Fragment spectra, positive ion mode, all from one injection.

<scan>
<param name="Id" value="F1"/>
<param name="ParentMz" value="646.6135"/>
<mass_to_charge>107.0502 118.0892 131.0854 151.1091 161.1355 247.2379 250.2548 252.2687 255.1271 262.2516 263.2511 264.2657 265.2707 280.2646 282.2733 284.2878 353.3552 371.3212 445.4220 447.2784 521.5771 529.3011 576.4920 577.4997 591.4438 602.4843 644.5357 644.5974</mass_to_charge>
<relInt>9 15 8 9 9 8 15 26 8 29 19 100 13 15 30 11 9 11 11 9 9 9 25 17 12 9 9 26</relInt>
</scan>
Ion formula probably C42H80NO3+. This scan alone may not settle the call. Retention time: 658 s.

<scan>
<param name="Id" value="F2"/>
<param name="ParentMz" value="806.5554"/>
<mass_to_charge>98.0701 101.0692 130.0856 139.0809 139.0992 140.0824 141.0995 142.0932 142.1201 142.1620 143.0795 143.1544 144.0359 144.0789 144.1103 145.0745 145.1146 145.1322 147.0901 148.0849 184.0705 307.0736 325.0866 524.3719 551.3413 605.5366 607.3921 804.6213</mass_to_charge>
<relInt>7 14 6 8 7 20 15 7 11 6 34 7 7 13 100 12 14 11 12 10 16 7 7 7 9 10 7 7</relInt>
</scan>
Fragments with one fitting formula: 143.1544 C8H19N2+. Retention time: 686 s.

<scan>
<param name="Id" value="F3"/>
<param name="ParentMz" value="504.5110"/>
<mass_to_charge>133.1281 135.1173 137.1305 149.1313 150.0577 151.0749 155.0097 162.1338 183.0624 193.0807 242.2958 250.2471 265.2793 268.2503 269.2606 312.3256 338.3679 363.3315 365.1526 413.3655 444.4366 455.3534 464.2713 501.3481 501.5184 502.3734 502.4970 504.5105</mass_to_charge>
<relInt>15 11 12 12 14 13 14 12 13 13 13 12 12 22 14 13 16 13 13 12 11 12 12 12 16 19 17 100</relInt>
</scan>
Ion formula probably C32H67NNaO+. Another ion of the same compound would help confirm this. Much of the strong signal is not assigned to this ion. Retention time: 663 s.

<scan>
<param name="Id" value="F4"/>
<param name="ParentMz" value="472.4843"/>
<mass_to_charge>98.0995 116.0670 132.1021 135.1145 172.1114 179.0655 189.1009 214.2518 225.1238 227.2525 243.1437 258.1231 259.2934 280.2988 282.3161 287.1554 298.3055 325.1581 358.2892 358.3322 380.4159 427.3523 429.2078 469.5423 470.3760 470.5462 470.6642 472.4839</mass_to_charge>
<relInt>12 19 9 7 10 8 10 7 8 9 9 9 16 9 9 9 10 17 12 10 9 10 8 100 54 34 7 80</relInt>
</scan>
Fragments with one fitting formula: 172.1114 C12H14N+, 132.1021 C6H14NO2+. Retention time: 698 s.

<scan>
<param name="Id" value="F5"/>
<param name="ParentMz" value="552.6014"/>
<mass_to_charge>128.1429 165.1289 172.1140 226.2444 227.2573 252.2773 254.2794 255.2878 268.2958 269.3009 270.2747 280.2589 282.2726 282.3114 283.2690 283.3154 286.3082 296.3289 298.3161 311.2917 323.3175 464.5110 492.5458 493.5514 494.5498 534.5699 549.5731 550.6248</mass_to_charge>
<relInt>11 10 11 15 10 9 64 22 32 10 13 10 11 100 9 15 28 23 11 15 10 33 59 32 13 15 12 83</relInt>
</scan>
Ion formula probably C37H78NO+. This scan alone may not settle the call. Much of the strong signal is not assigned to this ion. Retention time: 698 s.

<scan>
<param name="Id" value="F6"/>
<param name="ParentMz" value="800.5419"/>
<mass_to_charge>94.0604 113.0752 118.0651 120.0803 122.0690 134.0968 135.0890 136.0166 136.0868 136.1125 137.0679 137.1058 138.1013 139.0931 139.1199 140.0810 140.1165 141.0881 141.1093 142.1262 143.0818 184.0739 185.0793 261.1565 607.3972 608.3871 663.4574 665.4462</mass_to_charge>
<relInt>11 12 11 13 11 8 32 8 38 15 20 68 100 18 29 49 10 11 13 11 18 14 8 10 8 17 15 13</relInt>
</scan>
Fragments with one fitting formula: 136.1125 C9H14N+, 134.0968 C9H12N+, 120.0803 C8H10N+, 118.0651 C8H8N+. Retention time: 689 s.

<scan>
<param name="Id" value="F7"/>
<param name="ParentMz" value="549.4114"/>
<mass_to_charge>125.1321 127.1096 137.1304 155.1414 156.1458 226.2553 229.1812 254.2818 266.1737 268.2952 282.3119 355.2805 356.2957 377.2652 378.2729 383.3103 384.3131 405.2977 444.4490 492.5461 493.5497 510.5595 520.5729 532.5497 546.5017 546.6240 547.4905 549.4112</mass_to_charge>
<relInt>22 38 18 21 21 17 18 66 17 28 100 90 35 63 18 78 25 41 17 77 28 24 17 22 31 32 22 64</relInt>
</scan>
Ion formula probably C31H58NaO6+. This scan alone may not settle the call. Much of the strong signal is not assigned to this ion. Retention time: 653 s.

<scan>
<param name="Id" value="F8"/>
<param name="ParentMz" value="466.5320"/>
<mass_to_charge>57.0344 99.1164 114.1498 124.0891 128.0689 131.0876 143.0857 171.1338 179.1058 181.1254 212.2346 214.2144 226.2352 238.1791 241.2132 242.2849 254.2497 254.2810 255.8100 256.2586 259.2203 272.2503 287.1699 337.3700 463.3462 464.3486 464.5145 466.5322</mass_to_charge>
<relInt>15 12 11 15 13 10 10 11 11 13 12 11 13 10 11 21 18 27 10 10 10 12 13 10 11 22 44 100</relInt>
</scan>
Ion formula C32H68N+; adduct and structure open. Much of the strong signal is not assigned to this ion. Retention time: 655 s.

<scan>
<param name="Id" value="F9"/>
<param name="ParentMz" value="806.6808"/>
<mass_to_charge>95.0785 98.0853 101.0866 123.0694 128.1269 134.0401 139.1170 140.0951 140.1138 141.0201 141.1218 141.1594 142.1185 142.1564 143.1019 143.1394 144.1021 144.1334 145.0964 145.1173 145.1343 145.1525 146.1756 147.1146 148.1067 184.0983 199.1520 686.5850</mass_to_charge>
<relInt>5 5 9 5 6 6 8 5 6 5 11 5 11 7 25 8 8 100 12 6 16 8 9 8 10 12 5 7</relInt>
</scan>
Fragments with one fitting formula: 148.1067 C5H14N3O2+, 145.0964 C6H13N2O2+, 144.1021 C7H14NO2+. Retention time: 686 s.

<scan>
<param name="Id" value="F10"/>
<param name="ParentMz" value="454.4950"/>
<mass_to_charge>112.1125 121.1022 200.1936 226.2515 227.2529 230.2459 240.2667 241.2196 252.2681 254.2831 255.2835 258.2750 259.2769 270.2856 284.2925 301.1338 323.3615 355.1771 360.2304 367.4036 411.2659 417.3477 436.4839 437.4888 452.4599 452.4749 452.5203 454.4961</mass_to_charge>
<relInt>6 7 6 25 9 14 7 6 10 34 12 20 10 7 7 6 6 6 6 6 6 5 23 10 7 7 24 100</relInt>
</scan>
Ion formula probably C30H64NO+. Retention time: 693 s.

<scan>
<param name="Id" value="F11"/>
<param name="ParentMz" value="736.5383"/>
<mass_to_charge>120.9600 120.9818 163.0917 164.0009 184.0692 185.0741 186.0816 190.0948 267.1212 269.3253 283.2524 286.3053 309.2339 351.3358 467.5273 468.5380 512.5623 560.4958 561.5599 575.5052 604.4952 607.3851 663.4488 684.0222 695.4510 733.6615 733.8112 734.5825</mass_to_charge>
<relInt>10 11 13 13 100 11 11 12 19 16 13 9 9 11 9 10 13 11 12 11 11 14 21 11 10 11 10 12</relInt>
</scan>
Ion formula probably C39H79NO9P+. This scan alone may not settle the call. Retention time: 683 s.

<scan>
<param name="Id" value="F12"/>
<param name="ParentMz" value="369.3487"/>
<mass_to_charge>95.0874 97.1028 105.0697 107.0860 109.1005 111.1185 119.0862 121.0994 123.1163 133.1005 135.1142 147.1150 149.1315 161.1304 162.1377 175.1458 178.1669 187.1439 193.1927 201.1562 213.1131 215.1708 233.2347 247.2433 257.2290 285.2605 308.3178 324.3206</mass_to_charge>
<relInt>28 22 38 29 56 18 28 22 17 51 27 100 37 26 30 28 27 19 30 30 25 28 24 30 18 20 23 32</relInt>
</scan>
Ion formula C27H45+; adduct and structure open. This scan alone may not settle the call. Much of the strong signal is not assigned to this ion. Retention time: 654 s.

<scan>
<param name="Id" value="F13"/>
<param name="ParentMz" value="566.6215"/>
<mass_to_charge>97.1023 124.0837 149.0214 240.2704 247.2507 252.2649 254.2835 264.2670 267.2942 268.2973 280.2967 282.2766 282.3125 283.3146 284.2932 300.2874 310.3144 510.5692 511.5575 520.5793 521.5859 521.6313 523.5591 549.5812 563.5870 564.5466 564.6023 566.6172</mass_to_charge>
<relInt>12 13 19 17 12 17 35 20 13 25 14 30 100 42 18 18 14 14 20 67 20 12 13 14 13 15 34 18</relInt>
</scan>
Ion formula probably C38H80NO+. This scan alone may not settle the call. Retention time: 671 s.

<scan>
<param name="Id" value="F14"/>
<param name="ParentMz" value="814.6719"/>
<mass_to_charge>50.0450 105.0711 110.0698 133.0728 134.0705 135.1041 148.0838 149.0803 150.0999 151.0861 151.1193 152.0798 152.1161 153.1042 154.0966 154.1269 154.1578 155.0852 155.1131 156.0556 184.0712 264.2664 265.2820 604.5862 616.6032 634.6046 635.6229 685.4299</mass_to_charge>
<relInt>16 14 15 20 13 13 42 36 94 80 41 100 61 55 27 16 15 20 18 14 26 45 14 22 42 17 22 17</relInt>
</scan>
Ion formula probably C47H92NO9+. Much of the strong signal is not assigned to this ion. Retention time: 688 s.

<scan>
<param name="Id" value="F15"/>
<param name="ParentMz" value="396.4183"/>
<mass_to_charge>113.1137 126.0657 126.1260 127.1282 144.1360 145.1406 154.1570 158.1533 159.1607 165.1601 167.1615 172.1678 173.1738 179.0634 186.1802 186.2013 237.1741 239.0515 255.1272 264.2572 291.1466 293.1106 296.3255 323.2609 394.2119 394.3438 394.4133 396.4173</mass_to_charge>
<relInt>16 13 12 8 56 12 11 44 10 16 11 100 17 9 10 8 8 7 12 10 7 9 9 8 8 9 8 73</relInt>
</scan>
Ion formula probably C26H54NO+. Retention time: 675 s.

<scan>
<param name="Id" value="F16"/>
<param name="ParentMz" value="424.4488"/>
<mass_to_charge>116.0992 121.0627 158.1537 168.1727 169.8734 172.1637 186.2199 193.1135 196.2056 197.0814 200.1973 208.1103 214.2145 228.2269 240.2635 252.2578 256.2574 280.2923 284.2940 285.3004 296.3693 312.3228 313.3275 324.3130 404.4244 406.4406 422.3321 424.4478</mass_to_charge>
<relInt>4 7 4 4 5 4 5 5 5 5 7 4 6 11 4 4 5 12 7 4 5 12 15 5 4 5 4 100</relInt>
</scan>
Ion formula probably C28H58NO+. Retention time: 674 s.

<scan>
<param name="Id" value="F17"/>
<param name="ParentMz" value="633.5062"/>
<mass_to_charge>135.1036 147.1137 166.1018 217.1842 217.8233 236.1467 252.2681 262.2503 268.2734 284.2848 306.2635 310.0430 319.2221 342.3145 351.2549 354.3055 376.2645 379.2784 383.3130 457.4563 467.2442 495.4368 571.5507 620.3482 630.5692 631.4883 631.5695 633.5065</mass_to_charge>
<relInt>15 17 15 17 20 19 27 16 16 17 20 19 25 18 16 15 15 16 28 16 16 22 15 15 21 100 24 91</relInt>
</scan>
No annotation. Retention time: 660 s.

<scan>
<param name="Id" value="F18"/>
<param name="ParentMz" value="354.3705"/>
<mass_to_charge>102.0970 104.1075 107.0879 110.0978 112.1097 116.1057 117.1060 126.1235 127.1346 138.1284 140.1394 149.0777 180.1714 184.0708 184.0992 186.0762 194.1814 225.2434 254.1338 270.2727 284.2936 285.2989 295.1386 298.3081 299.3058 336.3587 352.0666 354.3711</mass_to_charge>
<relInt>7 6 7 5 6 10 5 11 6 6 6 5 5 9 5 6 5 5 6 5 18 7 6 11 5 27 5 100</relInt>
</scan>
Neutral losses: C4H8 to 298.3081. Fragments with one fitting formula: 104.1075 C5H14NO+. Commonly read as 104.1075 (choline), though other structures fit. Retention time: 647 s.

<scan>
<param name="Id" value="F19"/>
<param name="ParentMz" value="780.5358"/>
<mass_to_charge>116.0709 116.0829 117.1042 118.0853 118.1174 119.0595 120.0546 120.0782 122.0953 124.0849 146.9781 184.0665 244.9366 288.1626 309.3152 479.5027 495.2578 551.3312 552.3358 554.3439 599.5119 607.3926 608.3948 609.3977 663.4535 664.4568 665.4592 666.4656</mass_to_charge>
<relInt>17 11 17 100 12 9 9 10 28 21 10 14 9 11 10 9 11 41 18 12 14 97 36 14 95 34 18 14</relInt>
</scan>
Fragments with one fitting formula: 120.0546 C6H6N3+, 119.0595 C7H7N2+, 118.0853 C5H12NO2+, 116.0709 C5H10NO2+. Retention time: 681 s.

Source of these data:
Sample origin: Homo sapiens
Acquired on: maXis
Clinical group: cystic fibrosis
Treatment: culture in medium at set pH
Material: cystic fibrosis sputum
Dose: pH 8.5
Project: WinCF pH Experiment Dec 2015
